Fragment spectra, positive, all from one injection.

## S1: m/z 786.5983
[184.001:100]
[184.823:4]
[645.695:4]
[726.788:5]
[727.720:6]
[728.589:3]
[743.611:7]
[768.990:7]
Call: Best ion formula, uncertain: C44H85NO8P+. Likely class: Glycerophospholipids. Estimated probability 0.58. tR 88.9 min.

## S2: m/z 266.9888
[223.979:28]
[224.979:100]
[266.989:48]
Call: Likely inorganic or metal-containing ion. Estimated probability 0.80. tR 88.1 min.

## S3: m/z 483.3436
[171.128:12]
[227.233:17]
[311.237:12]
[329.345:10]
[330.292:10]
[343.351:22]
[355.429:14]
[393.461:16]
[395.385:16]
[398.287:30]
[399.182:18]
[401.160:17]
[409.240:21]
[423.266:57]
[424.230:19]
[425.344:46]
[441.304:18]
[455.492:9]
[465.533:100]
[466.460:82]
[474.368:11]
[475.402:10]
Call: Best ion formula, uncertain: C29H48NaO4+. This ion alone may not settle the call. tR 87.0 min.

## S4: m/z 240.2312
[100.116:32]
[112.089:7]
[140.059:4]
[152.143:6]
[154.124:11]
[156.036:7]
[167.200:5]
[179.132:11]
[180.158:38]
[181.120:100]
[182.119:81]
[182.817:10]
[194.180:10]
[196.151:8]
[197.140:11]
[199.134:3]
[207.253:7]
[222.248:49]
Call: Best ion formula, uncertain: C15H30NO+. Some main peaks are unassigned, so the spectrum may be mixed. tR 88.9 min.

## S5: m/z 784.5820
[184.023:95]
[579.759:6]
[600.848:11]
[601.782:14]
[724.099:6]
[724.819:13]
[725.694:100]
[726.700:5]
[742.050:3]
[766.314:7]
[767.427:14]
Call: Best ion formula, uncertain: C44H83NO8P+. tR 87.8 min.

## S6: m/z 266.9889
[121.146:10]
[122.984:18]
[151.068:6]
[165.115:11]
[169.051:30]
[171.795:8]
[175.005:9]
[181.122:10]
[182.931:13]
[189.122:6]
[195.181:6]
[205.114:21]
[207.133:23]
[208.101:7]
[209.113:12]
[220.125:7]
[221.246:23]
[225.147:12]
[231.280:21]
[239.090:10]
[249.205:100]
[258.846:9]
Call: Likely inorganic or metal-containing ion. A better scan would help confirm this. Estimated probability 0.78. tR 87.1 min.

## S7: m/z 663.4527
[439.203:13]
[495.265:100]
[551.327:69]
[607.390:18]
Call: Likely Tris(2,4-di-tert-butylphenyl)phosphate, CC(C)(C)c1ccc(OP(=O)(Oc2ccc(C(C)(C)C)cc2C(C)(C)C)Oc2ccc(C(C)(C)C)cc2C(C)(C)C)c(C(C)(C)C)c1 (C42H63O4P, [M+H]+). Likely class: Organic phosphoric acids and derivatives. Estimated probability 0.80. tR 86.9 min.
Fragment ions: m/z 439.203 C26H32O4P+; m/z 495.265 C30H40O4P+; m/z 551.327 C34H48O4P+; m/z 607.390 C38H56O4P+ (C4H8 lost)
Chance of each structure for C42H63O4P [M+H]+: Tris(2,4-di-tert-butylphenyl)phosphate, CC(C)(C)c1ccc(OP(=O)(Oc2ccc(C(C)(C)C)cc2C(C)(C)C)Oc2ccc(C(C)(C)C)cc2C(C)(C)C)c(C(C)(C)C)c1, p=80%; tris(3,5-ditert-butylphenyl) phosphate, CC(C)(C)c1cc(OP(=O)(Oc2cc(C(C)(C)C)cc(C(C)(C)C)c2)Oc2cc(C(C)(C)C)cc(C(C)(C)C)c2)cc(C(C)(C)C)c1, p=4%; none of these, p=16%

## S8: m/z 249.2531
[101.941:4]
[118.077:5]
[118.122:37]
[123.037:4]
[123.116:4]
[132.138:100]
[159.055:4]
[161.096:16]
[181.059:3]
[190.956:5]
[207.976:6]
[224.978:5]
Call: Low-mass fragments fit 132.138 C7H18NO+, 118.122 C6H16NO+. No confident formula. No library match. tR 86.6 min.

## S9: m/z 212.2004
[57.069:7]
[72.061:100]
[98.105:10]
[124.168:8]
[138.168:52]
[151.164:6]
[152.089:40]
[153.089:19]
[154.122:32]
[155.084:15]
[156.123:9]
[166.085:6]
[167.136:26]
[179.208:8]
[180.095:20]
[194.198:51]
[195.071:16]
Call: Best ion formula, uncertain: C13H26NO+. Some main peaks are unassigned, so the spectrum may be mixed. tR 88.7 min.

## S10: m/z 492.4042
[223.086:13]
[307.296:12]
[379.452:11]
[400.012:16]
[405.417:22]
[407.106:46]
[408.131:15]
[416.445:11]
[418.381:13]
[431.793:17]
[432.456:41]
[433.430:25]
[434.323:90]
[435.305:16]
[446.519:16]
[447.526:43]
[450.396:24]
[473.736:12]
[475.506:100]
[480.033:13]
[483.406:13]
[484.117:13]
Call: Losses from the precursor: C2H2O to 450.396. No confident formula. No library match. tR 88.1 min.

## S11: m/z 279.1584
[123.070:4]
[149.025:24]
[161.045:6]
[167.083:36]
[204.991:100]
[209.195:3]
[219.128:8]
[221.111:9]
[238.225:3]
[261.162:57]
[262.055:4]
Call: Ion formula C16H23O4+; adduct and structure open. A better scan would help confirm this. Some main peaks are unassigned, so the spectrum may be mixed. tR 86.2 min.

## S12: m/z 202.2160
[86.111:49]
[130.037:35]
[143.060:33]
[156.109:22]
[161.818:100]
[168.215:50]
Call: Best ion formula, uncertain: C12H28NO+. Some main peaks are unassigned, so the spectrum may be mixed. tR 86.5 min.

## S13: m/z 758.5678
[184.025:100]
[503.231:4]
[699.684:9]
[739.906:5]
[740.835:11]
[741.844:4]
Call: Tentatively the lipid PC 34:2 (C42H80NO8P, [M+H]+). Estimated probability 0.57. tR 88.6 min.
Fragment ions: m/z 184.025 C7H6NO5+

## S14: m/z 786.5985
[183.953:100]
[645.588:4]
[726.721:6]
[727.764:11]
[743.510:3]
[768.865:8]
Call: Best ion formula, uncertain: C44H85NO8P+. Some main peaks are unassigned, so the spectrum may be mixed. tR 86.8 min.

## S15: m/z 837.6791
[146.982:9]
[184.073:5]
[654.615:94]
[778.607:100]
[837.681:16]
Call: Probably SM 42:1;O2, C47H95N2O6P, as [M+Na]+. Estimated probability 0.80. tR 86.1 min.
Fragment ions: m/z 146.982 C2H5NaO4P+; m/z 778.607 C44H86NNaO6P+ (C3H9N lost); m/z 837.681 C47H95N2NaO6P+ (precursor)

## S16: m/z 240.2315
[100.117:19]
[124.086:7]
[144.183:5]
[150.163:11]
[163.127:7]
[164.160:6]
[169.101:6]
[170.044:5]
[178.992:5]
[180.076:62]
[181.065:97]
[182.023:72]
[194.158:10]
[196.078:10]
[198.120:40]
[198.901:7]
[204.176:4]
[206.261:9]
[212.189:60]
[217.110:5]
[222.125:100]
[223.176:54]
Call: Best ion formula, uncertain: C15H30NO+. Some main peaks are unassigned, so the spectrum may be mixed. tR 86.9 min.

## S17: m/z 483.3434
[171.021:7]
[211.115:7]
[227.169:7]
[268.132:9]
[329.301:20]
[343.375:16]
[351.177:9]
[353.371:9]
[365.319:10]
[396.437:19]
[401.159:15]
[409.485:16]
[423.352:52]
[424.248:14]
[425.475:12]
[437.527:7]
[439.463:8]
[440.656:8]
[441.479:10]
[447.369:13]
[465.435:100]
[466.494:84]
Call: Best ion formula, uncertain: C29H48NaO4+. A better scan would help confirm this. Some main peaks are unassigned, so the spectrum may be mixed. tR 86.0 min.

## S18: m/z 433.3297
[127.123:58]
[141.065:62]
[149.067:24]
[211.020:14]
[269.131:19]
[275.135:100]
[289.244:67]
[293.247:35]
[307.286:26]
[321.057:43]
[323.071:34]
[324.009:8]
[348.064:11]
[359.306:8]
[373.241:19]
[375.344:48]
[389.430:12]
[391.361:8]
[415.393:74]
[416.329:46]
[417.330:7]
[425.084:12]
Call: Low-mass fragments fit 141.065 C6H9N2O2+, 127.123 C7H15N2+. No confident formula. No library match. tR 89.2 min.

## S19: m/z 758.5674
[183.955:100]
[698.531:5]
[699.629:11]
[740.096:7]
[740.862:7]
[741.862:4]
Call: Best ion formula, uncertain: C42H81NO8P+. Likely class: Glycerophospholipids. Estimated probability 0.84. tR 86.5 min.

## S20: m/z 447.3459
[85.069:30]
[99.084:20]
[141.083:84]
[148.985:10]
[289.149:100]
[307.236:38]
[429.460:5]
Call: Best ion formula, uncertain: C28H47O4+. Some main peaks are unassigned, so the spectrum may be mixed. tR 86.4 min.

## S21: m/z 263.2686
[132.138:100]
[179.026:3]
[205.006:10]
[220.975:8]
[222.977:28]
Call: Best ion formula, uncertain: C14H35N2O2+. Estimated probability 0.81. tR 86.8 min.
Fragment ions: m/z 132.138 C7H18NO+

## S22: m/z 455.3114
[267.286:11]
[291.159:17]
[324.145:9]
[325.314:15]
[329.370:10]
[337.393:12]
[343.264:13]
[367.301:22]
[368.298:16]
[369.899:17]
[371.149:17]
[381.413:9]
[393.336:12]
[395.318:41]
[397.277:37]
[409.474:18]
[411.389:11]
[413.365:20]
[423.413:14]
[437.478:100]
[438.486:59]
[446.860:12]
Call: Best ion formula, uncertain: C27H44NaO4+. A better scan would help confirm this. Some main peaks are unassigned, so the spectrum may be mixed. tR 87.0 min.

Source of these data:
Organism: Papio anubis
Acquired on: LTQ Orbitrap Velos (Thermo Scientific)
This injection: material: fetal cardiac tissue
Dataset: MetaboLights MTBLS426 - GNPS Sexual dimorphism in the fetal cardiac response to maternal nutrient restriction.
Tags: Papio anubis
